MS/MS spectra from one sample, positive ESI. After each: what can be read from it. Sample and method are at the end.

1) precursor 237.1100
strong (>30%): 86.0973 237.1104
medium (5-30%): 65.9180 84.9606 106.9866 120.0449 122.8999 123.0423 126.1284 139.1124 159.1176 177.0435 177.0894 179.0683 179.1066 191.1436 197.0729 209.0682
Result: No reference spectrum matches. Formula: undetermined. Precursor loses C2H4O2 to 177.0894. Low-mass fragments fit 139.1124 C9H15O+, 86.0973 C5H12N+.

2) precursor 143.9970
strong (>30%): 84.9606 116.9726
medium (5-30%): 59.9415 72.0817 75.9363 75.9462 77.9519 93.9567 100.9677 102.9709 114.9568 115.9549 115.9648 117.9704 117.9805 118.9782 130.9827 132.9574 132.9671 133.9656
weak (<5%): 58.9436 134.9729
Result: Likely inorganic or metal-containing ion. Estimated probability 0.80.

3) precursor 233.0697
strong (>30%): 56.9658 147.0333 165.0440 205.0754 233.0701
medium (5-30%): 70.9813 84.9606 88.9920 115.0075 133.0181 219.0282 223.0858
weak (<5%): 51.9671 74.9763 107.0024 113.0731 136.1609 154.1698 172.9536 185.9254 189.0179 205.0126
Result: Reads as calcium adduct ion (CaC8H17O5+). Estimated probability 0.61.

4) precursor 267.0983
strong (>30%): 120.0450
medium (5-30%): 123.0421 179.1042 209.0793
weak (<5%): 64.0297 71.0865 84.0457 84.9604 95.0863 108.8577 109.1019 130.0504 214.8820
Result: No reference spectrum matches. Tentative formulas, best first: C12H15N2O5+ (score 0.46, explains 53%).

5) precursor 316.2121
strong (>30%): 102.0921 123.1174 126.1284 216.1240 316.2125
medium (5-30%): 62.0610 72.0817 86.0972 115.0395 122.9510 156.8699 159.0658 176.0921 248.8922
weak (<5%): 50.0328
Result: Ion C16H30NO5+, likely [M+H]+ of C16H29NO5; structure open. Estimated probability 0.79.
Structure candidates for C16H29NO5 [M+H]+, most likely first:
- COC(=O)CCC(=O)OCCN1C(C)(C)CC(O)CC1(C)C 0.29
- C=C(CC(=O)OC)OOCCN1C(C)(C)CC(O)CC1(C)C 0.17
- CC1(C)CC(O)CC(C)(C)N1CCOC(=O)CCCC(=O)O (in silico) 0.05
- other 0.49
Fragment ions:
- 316.2125 = C16H30NO5+ (precursor)
- 216.1240 = C10H18NO4+ (C6H12O lost)
- 176.0921 = C7H14NO4+ (C9H16O lost)
- 159.0658 = C7H11O4+ (C9H19NO lost)
- 126.1284 = C8H16N+ (C8H14O5 lost)
- 123.1174 = C9H15+ (C7H15NO5 lost)
- 115.0395 = C5H7O3+
- 102.0921 = C5H12NO+
- 86.0972 = C5H12N+
- 72.0817 = C4H10N+
- 62.0610 = C2H8NO+

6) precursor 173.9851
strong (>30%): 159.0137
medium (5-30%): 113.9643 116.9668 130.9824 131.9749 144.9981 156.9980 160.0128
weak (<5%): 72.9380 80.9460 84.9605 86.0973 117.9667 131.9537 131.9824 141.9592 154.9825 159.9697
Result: Likely inorganic or metal-containing ion. Estimated probability 0.80.

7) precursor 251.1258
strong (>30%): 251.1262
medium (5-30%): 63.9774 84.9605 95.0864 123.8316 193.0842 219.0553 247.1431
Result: Tentative composition C12H20NaO4+.

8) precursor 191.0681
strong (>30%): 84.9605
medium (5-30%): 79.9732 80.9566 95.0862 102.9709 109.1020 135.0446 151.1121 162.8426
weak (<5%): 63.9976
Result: The ion is C9H12NaO3+. This ion alone may not settle the call. Some main peaks are unassigned, so the spectrum may be mixed.

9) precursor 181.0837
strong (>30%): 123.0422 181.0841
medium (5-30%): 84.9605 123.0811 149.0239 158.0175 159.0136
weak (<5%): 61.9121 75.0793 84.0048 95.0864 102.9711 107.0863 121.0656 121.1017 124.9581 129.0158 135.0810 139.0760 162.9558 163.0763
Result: Tentative composition C8H14NaO3+. Estimated probability 0.87.
Structure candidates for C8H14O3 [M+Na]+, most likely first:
- 1-hydroxypropyl 2-methylbut-2-enoate, CC=C(C)C(=O)OC(O)CC 0.27
- 4-hydroxy-4-methylheptane-2,6-dione, CC(=O)CC(C)(O)CC(C)=O 0.09
- 1-hydroxypropyl 3-methylbut-2-enoate, CCC(O)OC(=O)C=C(C)C 0.07
- 6-hydroxy-6-methylheptane-2,4-dione, CC(=O)CC(=O)CC(C)(C)O 0.06
- other 0.51
Fragment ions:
- 181.0841 = C8H14NaO3+ (precursor)
- 123.0811 = C8H11O+ (H3NaO2 lost)
- 123.0422 = C5H8NaO2+ (C3H6O lost)

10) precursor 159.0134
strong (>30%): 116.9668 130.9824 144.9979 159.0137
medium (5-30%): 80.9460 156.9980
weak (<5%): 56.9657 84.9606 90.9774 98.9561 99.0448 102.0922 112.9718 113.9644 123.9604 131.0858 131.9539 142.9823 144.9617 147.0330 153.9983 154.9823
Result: Likely inorganic or metal-containing ion. Estimated probability 0.80.

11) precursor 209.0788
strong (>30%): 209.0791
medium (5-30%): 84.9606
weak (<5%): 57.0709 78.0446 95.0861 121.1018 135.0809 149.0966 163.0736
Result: Tentative composition C9H14NaO4+. Estimated probability 0.51.
Structure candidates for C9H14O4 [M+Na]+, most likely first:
- Gabapentin Related Compound E, O=C(O)CC1(C(=O)O)CCCCC1 0.14
- other 0.86
Fragment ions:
- 209.0791 = C9H14NaO4+ (precursor)
- 163.0736 = C8H12NaO2+ (CH2O2 lost)
- 135.0809 = C9H11O+ (H3NaO3 lost)
- 95.0861 = C7H11+ (C2H3NaO4 lost)
- 57.0709 = C4H9+ (C5H5NaO4 lost)

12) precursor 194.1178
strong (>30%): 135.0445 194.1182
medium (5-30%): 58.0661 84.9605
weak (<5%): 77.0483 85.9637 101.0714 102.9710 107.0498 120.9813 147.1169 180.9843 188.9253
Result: [M]+ of C11H16NO2; best candidate, uncertain: (4-carboxyphenyl)methyl-trimethylazanium, C[N+](C)(C)Cc1ccc(C(=O)O)cc1. Estimated probability 0.53.
Structure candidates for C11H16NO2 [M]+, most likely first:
- (4-carboxyphenyl)methyl-trimethylazanium, C[N+](C)(C)Cc1ccc(C(=O)O)cc1 0.53
- (3-carboxyphenyl)methyl-trimethylazanium, C[N+](C)(C)Cc1cccc(C(=O)O)c1 0.05
- other 0.42
Fragment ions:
- 194.1182 = C11H16NO2+ (precursor)
- 135.0445 = C8H7O2+ (C3H9N lost)
- 107.0498 = C7H7O+ (C4H9NO lost)
- 58.0661 = C3H8N+ (C8H8O2 lost)

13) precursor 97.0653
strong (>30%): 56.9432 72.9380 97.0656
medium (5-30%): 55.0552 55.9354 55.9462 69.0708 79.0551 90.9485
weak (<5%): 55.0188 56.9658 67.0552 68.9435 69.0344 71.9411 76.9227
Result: Tentative composition C6H9O+. This spectrum alone may not be enough to confirm it. Some main peaks are unassigned, so the spectrum may be mixed.

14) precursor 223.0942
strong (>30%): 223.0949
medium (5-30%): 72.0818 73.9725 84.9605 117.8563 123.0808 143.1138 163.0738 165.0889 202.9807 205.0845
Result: Tentative composition C10H16NaO4+.

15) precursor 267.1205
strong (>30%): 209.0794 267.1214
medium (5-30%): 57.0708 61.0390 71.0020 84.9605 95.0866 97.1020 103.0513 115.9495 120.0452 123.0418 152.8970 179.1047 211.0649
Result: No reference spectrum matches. Tentative formulas, best first: C10H15N6O3+ (score 0.49, explains 56%). Low-mass fragments fit 103.0513 C3H7N2O2+, 97.1020 C7H13+, 95.0866 C7H11+.

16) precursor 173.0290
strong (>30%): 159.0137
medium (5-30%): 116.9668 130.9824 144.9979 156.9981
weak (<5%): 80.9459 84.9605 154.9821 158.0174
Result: Reads as magnesium adduct ion (MgC4H6N4ONa+). Estimated probability 0.83.

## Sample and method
Mass spectrometer: Q Exactive
Run details: run type: standard; material: chemical standards for GNPS library
Data set: MSMS-Chooser - GNPS00007
